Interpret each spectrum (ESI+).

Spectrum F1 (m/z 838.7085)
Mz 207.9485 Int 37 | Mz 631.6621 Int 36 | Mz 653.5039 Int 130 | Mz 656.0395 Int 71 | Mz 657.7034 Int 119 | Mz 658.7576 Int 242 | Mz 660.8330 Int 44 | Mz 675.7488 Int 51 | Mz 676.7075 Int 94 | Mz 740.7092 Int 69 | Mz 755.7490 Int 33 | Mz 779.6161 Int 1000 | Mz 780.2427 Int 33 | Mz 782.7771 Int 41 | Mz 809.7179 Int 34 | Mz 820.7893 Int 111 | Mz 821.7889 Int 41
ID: Ion formula probably C50H96NO8+. A better scan would help confirm this. Retention time: 63.1 min.

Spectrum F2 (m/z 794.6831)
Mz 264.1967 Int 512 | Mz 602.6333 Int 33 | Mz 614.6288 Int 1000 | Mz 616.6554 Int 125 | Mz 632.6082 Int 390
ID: Ion formula probably C48H92NO7+. Retention time: 63.2 min.

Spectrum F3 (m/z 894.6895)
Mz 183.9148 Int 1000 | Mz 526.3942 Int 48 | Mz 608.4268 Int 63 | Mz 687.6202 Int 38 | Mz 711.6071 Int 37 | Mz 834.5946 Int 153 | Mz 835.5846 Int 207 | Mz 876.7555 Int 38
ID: Ion formula probably C52H97NO8P+. A better scan would help confirm this. Some main peaks are unassigned, so the spectrum may be mixed. Retention time: 63.2 min.

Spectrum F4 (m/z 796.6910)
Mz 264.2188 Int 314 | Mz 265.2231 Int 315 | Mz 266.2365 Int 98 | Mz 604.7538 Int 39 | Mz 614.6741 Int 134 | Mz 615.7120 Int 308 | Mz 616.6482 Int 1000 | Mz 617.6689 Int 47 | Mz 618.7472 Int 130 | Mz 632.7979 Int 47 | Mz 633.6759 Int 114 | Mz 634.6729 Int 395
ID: Ion formula probably C48H92NO7+. What was isolated is the M+2 isotope of that ion. Retention time: 63.2 min.

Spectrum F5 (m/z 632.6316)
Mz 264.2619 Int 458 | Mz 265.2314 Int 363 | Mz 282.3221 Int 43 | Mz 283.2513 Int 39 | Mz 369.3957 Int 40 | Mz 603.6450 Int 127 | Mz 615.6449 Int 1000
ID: Ion formula probably C42H82NO2+. Some main peaks are unassigned, so the spectrum may be mixed. Retention time: 63.2 min.

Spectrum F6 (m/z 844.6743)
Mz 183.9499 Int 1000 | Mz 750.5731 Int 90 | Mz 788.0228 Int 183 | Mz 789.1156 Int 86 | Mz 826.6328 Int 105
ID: Ion formula probably C48H95NO8P+. Retention time: 63.3 min.

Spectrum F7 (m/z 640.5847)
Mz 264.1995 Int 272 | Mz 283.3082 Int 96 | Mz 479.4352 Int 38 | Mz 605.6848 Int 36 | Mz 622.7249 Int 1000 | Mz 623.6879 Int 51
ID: Ion formula probably C39H78NO5+. Some main peaks are unassigned, so the spectrum may be mixed. Retention time: 63.3 min.

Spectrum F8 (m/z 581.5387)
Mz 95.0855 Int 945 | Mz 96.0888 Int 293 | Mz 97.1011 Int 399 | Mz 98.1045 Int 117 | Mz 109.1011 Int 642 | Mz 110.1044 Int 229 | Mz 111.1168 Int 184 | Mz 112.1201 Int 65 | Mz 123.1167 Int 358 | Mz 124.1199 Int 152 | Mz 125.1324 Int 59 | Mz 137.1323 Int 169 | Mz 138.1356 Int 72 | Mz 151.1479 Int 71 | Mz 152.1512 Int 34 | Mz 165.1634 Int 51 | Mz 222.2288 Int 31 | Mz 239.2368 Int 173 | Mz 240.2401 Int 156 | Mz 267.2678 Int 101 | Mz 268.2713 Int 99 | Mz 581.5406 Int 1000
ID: Ion formula probably C37H71O4+. What was isolated is the M+2 isotope of that ion. (p = 0.61). Retention time: 63.3 min.

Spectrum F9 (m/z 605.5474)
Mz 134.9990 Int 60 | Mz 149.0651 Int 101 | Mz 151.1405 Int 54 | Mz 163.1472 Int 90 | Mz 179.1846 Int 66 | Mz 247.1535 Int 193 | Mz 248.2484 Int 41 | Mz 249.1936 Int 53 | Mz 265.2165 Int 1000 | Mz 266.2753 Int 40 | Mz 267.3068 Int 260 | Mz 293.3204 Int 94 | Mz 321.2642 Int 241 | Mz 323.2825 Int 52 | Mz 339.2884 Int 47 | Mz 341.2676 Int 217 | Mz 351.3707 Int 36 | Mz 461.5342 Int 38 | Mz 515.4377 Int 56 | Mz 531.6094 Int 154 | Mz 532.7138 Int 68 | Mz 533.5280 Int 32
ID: Main product ions: 341.2676 C20H37O4+, 339.2884 C21H39O3+, 293.3204 C21H41+, 265.2165 C17H29O2+, 163.1472 C12H19+. Ion formula probably C39H73O4+. (p = 0.84). Retention time: 63.4 min.

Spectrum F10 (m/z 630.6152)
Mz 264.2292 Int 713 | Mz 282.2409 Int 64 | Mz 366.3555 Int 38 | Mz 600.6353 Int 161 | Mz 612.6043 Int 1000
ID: Neutral losses: H2O to 612.6043. A weak lead: Cer 42:2;O2, C42H81NO3, [M+H-H2O]+. A better scan would help confirm this. (p = 0.63). Retention time: 63.6 min.

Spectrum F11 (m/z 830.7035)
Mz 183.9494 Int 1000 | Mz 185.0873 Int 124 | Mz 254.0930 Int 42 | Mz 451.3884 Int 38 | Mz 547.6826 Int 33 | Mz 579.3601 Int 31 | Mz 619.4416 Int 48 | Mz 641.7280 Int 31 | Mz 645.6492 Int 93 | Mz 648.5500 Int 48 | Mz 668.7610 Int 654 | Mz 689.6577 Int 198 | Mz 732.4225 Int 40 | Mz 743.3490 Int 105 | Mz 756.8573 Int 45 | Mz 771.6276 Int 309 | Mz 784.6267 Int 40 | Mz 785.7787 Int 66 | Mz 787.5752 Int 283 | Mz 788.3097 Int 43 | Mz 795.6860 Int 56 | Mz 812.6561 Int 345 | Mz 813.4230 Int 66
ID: Ion formula probably C48H96NO9+. A better scan would help confirm this. Some main peaks are unassigned, so the spectrum may be mixed. Retention time: 63.6 min.

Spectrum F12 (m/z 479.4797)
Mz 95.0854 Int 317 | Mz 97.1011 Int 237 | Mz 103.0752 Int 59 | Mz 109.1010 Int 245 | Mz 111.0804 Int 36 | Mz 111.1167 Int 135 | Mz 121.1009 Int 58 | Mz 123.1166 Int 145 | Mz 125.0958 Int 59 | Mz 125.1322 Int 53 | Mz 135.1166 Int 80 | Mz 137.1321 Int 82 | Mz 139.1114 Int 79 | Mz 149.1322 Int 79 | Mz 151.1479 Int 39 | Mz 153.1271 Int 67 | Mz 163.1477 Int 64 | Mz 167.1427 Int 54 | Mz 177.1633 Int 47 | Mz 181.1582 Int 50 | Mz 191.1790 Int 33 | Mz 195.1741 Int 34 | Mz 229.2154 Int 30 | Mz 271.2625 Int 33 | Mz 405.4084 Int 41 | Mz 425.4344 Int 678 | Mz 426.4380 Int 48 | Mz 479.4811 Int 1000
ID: Peaks explained: 425.4344 C28H57O2+, 109.1010 C8H13+, 97.1011 C7H13+, 95.0854 C7H11+. Ion formula probably C32H63O2+. (p = 0.58). Retention time: 63.6 min.

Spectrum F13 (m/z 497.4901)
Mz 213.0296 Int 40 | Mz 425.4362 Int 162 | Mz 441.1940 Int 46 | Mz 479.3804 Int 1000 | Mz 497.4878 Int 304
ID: Ion formula probably C32H65O3+. A better scan would help confirm this. Some main peaks are unassigned, so the spectrum may be mixed. Retention time: 63.7 min.

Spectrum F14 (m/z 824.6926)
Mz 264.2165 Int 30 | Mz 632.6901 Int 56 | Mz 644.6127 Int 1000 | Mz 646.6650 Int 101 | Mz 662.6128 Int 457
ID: [M+H]+ of HexCer 43:2;O2, C49H93NO8. A better scan would help confirm this. (p = 0.92). Retention time: 63.7 min.

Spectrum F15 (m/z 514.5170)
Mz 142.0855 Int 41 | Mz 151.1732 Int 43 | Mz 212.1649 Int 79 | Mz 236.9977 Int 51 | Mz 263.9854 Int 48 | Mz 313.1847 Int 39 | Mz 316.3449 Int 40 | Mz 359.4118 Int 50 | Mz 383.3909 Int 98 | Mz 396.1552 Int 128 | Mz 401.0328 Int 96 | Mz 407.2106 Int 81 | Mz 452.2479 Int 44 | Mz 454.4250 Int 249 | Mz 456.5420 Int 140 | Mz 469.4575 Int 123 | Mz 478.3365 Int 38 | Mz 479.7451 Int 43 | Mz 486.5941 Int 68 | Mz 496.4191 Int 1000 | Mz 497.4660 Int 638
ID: Ion formula probably C32H68NO3+. A better scan would help confirm this. Some main peaks are unassigned, so the spectrum may be mixed. Retention time: 63.7 min.

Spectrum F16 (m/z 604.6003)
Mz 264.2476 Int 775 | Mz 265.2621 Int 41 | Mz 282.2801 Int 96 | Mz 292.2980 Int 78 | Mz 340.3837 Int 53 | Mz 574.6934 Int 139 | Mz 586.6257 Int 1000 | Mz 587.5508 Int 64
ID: Ion formula probably C40H78NO2+. A better scan would help confirm this. Some main peaks are unassigned, so the spectrum may be mixed. Retention time: 63.7 min.

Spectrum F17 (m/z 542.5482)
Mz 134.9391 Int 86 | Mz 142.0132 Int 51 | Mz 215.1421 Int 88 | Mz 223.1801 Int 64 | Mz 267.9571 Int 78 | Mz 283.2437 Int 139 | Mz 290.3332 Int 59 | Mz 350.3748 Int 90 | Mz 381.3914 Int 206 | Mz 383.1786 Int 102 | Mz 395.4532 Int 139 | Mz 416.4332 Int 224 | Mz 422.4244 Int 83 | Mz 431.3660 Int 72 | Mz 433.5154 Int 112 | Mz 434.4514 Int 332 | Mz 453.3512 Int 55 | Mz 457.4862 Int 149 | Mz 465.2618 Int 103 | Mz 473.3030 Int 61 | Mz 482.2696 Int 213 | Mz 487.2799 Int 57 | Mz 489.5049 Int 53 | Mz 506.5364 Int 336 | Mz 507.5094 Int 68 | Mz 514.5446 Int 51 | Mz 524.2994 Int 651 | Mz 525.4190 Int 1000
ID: Ion formula probably C34H72NO3+. A better scan would help confirm this. Some main peaks are unassigned, so the spectrum may be mixed. Retention time: 63.7 min.

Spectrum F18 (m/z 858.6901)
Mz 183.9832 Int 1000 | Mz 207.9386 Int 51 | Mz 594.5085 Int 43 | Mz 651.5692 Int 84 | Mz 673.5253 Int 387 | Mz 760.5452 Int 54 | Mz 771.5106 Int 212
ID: Ion formula probably C49H97NO8P+. A better scan would help confirm this. Some main peaks are unassigned, so the spectrum may be mixed. Retention time: 63.7 min.

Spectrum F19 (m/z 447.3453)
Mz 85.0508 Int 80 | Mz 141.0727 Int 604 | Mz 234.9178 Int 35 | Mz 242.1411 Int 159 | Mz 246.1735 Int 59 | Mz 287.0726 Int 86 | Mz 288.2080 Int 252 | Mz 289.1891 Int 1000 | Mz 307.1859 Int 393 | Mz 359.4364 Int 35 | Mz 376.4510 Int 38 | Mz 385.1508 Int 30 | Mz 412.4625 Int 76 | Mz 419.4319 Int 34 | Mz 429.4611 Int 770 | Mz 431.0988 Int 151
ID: Ion formula probably C28H47O4+. A better scan would help confirm this. Some main peaks are unassigned, so the spectrum may be mixed. Retention time: 63.8 min.

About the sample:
Organism: Mus musculus
Acquired on: LTQ Orbitrap Velos
Preparation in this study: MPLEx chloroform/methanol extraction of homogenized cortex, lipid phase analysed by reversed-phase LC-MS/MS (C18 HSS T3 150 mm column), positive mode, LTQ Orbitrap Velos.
Sample metadata: strain: C57BL/6J; treatment: wild-type West Nile virus; material: brain cortex; method: LC-MS/MS lipidomics, positive mode, C18 150 mm; time: 4 days; extract: MPLEx chloroform/methanol, lipid phase
Project: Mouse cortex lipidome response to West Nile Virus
Tags: omics, lipidomics, WNV
